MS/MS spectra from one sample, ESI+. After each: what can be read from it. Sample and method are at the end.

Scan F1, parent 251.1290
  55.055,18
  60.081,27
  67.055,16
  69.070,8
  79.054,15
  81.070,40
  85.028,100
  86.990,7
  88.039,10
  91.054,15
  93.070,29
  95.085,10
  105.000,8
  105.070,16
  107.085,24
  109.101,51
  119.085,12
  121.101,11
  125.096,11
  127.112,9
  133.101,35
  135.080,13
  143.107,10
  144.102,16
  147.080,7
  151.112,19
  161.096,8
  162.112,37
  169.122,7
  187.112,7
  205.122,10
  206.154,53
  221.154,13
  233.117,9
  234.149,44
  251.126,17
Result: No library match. Formula: undetermined. Fragments with one fitting formula: 169.122 C10H17O2+, 151.112 C10H15O+, 143.107 C8H15O2+, 135.080 C9H11O+, 133.101 C10H13+, 127.112 C8H15O+, 125.096 C8H13O+, 121.101 C9H13+, 119.085 C9H11+, 109.101 C8H13+, 107.085 C8H11+, 105.070 C8H9+, 95.085 C7H11+, 93.070 C7H9+, 91.054 C7H7+, 85.028 C4H5O2+, 81.070 C6H9+, 79.054 C6H7+, 69.070 C5H9+, 67.055 C5H7+, 60.081 C3H10N+, 55.055 C4H7+. Often a marker: 85.028 (the acylcarnitine marker); isomers are possible. Observed at 182 s.

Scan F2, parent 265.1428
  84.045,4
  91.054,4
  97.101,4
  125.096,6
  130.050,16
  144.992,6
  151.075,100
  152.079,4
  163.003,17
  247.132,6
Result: [M+H]+ of C15H20O4; a weak lead is Gamma-CEHC, Cc1c(O)cc2c(c1C)OC(C)(CCC(=O)O)CC2 or something close to it. Observed at 183 s.
Peaks: 247.132 = C15H19O3+ loss of H2O; 151.075 = C9H11O2+; 125.096 = C8H13O+; 97.101 = C7H13+
Possible structures for C15H20O4 [M+H]+ (probability): Gamma-CEHC, Cc1c(O)cc2c(c1C)OC(C)(CCC(=O)O)CC2 (18%); Cc1cc(O)c(C)c2c1OC(C)(CCC(=O)O)CC2 (12%); something else (70%)

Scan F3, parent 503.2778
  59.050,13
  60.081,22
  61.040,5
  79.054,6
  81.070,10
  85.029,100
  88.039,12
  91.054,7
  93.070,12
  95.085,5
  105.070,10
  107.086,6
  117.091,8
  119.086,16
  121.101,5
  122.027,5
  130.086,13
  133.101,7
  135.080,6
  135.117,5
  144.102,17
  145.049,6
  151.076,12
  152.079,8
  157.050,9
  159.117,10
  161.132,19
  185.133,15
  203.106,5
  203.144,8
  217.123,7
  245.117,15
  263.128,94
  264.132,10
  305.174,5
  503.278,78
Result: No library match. Ranked ion formulas (unconfirmed): C24H43N2O7S+ 0.20. Fragments with one fitting formula: 161.132 C12H17+, 159.117 C12H15+, 157.050 C7H9O4+, 151.076 C9H11O2+, 144.102 C7H14NO2+, 135.080 C9H11O+, 133.101 C10H13+, 130.086 C6H12NO2+, 121.101 C9H13+, 119.086 C9H11+, 117.091 C6H13O2+, 107.086 C8H11+, 105.070 C8H9+, 95.085 C7H11+, 93.070 C7H9+, 91.054 C7H7+, 88.039 C3H6NO2+, 85.029 C4H5O2+, 81.070 C6H9+, 79.054 C6H7+, 60.081 C3H10N+, 59.050 C3H7O+. Often a marker: 85.029 (the acylcarnitine marker); isomers are possible. Observed at 184 s.

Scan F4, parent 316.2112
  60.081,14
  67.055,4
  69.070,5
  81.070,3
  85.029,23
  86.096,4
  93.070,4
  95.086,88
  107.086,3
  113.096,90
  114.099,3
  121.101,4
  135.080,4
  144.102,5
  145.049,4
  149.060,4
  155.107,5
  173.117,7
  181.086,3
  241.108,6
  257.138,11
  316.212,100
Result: C16H30NO5+; most likely C16H29NO5 as [M+H]+. No structure assigned. Observed at 184 s.
Peaks: 316.212 = precursor; 257.138 = C13H21O5+ loss of C3H9N; 173.117 = C9H17O3+; 155.107 = C9H15O2+; 149.060 = C9H9O2+; 145.049 = C6H9O4+; 144.102 = C7H14NO2+; 135.080 = C9H11O+; 113.096 = C7H13O+; 95.086 = C7H11+; 93.070 = C7H9+; 85.029 = C4H5O2+; 69.070 = C5H9+; 67.055 = C5H7+; 60.081 = C3H10N+

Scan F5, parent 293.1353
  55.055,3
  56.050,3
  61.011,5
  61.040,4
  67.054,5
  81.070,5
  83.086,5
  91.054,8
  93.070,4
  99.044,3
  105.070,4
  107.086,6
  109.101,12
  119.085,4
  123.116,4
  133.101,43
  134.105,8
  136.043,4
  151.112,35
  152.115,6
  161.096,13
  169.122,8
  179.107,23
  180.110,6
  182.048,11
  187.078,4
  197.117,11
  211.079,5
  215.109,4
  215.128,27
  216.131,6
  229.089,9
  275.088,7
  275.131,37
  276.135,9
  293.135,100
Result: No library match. Formula: undetermined. Fragments with one fitting formula: 169.122 C10H17O2+, 151.112 C10H15O+, 133.101 C10H13+, 123.116 C9H15+, 119.085 C9H11+, 109.101 C8H13+, 107.086 C8H11+, 105.070 C8H9+, 99.044 C5H7O2+, 93.070 C7H9+, 91.054 C7H7+, 83.086 C6H11+, 81.070 C6H9+, 67.054 C5H7+, 56.050 C3H6N+, 55.055 C4H7+. Often a marker: 91.054 (benzyl or tropylium); isomers are possible. Observed at 184 s.

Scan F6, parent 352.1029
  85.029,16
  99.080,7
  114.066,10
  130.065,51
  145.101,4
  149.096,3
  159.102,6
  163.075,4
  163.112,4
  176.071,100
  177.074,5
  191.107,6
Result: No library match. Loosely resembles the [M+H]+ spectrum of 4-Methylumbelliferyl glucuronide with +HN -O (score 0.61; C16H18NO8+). Ranked ion formulas (unconfirmed): C16H18NO8+ 0.82. Under C16H18NO8+: main product ions: 191.107 C12H15O2+, 176.071 C10H10NO2+, 99.080 C6H11O+, 85.029 C4H5O2+. Neutral losses: C6H8O6 to 176.071. Observed at 185 s.

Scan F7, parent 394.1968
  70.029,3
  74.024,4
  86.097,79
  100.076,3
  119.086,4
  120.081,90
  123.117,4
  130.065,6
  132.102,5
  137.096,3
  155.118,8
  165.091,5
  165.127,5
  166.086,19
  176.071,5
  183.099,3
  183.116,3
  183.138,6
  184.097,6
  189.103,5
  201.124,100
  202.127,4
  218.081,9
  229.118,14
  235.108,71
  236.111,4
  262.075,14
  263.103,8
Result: [M+H]+ of C19H27N3O6; a weak lead is Leu-Phe-Asp, CC(C)CC(N)C(=O)NC(Cc1ccccc1)C(=O)NC(CC(=O)O)C(=O)O or something close to it. Observed at 185 s.
Peaks: 263.103 = C13H15N2O4+; 235.108 = C12H15N2O3+; 229.118 = C10H17N2O4+; 218.081 = C12H12NO3+; 201.124 = C9H17N2O3+; 189.103 = C11H13N2O+; 184.097 = C9H14NO3+; 183.138 = C11H19O2+; 176.071 = C10H10NO2+; 166.086 = C9H12NO2+; 165.127 = C11H17O+; 165.091 = C10H13O2+; 155.118 = C8H15N2O+; 132.102 = C6H14NO2+; 130.065 = C9H8N+; 120.081 = C8H10N+; 86.097 = C5H12N+

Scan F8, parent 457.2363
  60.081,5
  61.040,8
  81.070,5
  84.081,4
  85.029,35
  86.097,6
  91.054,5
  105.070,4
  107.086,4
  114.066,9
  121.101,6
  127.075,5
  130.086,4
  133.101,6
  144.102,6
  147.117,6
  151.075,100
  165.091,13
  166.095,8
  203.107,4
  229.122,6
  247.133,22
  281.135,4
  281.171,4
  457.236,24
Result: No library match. Ranked ion formulas (unconfirmed): C22H37N2O6S+ 0.23. Fragments with one fitting formula: 147.117 C11H15+, 144.102 C7H14NO2+, 133.101 C10H13+, 127.075 C7H11O2+, 121.101 C9H13+, 114.066 C4H8N3O+, 91.054 C7H7+, 86.097 C5H12N+, 85.029 C4H5O2+, 81.070 C6H9+. Often a marker: 85.029 (the acylcarnitine marker); isomers are possible. Observed at 186 s.

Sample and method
Sample origin: Homo sapiens
MS platform: Q Exactive
Preparation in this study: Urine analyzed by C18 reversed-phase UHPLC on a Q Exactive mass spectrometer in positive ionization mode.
Material: urine
Clinical group: healthy
Method: C18 RP-UHPLC positive mode, Q Exactive
Data set: SEED Grants - - Urine
Accession: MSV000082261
